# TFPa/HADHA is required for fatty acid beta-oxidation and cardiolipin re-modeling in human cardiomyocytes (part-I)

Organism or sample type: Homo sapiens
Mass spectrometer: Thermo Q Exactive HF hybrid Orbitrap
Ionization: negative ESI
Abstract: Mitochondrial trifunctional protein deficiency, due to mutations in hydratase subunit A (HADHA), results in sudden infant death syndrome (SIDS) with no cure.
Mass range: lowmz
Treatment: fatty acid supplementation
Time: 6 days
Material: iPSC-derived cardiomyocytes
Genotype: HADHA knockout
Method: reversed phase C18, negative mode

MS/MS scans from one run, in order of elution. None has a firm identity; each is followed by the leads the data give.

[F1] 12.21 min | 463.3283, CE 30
# dominant
218.0158; 403.3075 [C22H43O6- loss of C2H4O2]
# intermediate
96.8946; 113.0591; 331.2659; 368.6996; 403.1291
ID: Tentative composition C24H47O8-. A better scan would help confirm this. Estimated probability 0.86.

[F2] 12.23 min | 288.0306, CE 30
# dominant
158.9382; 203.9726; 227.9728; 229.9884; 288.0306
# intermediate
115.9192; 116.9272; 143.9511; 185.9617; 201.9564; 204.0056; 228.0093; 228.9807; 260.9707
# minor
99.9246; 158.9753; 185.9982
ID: Likely inorganic or metal-containing ion. Estimated probability 0.80.

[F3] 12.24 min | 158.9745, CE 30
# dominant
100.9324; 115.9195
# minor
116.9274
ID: Likely inorganic or metal-containing ion. Estimated probability 0.80.

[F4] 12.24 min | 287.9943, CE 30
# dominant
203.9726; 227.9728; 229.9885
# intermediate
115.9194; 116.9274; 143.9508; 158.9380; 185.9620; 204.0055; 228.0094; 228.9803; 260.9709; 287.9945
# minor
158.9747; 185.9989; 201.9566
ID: Likely inorganic or metal-containing ion. Estimated probability 0.80. The spectrum may be mixed.

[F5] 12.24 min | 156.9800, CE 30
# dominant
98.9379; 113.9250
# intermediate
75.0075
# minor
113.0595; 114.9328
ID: Likely inorganic or metal-containing ion. Estimated probability 0.80.

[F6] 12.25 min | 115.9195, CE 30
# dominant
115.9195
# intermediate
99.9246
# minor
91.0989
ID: Likely inorganic or metal-containing ion. A better scan would help confirm this. Estimated probability 0.78.

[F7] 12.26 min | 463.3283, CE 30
# dominant
403.3071 [C22H43O6- loss of C2H4O2]
# intermediate
248.1423 [C15H20O3-•]; 331.2678; 424.7998
ID: Tentative composition C24H47O8-. Estimated probability 0.87.

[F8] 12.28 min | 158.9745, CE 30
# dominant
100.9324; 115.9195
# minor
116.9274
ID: Likely inorganic or metal-containing ion. Estimated probability 0.80.

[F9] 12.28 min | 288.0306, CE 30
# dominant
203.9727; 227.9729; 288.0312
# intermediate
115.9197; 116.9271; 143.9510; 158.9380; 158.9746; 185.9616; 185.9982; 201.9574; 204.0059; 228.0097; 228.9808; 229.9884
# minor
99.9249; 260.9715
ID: Likely inorganic or metal-containing ion. Estimated probability 0.80.

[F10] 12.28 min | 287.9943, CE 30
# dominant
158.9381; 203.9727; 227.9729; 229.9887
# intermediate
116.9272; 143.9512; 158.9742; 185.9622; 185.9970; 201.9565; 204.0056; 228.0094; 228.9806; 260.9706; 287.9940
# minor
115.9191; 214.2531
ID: Likely inorganic or metal-containing ion. Estimated probability 0.80. The spectrum may be mixed.

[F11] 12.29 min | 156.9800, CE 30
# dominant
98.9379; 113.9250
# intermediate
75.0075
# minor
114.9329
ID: Likely inorganic or metal-containing ion. Estimated probability 0.80.

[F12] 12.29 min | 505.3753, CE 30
# dominant
445.3545 [C25H49O6- loss of C2H4O2]
# intermediate
331.2668
# minor
188.1631; 241.9792; 280.7373; 313.2568
ID: Composition C27H53O8-; not identified further. A better scan would help confirm this. Estimated probability 0.91.

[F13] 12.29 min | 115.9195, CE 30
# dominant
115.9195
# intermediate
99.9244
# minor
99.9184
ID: Likely inorganic or metal-containing ion. A better scan would help confirm this. Estimated probability 0.78.

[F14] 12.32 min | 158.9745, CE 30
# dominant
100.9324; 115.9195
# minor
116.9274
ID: Likely inorganic or metal-containing ion. Estimated probability 0.80.

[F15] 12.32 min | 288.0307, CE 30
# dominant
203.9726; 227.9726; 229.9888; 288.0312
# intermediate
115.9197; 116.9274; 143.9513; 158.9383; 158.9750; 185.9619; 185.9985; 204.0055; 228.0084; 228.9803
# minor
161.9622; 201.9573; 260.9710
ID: Likely inorganic or metal-containing ion. Estimated probability 0.80.

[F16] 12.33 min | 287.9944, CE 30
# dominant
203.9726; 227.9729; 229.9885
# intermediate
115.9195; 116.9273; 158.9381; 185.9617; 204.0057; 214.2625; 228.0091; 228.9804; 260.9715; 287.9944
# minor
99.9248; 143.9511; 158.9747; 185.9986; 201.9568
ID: Likely inorganic or metal-containing ion. Estimated probability 0.80. The spectrum may be mixed.

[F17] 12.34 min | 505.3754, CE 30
# dominant
445.3540 [C25H49O6- loss of C2H4O2]
# intermediate
331.2697
# minor
115.9195
ID: Composition C27H53O8-; not identified further. A better scan would help confirm this. Estimated probability 0.93.

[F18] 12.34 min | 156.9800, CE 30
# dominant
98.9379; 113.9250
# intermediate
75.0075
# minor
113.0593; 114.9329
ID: Likely inorganic or metal-containing ion. Estimated probability 0.80.

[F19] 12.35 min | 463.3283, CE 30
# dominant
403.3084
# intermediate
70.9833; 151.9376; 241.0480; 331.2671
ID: Composition C24H47O8-; not identified further.
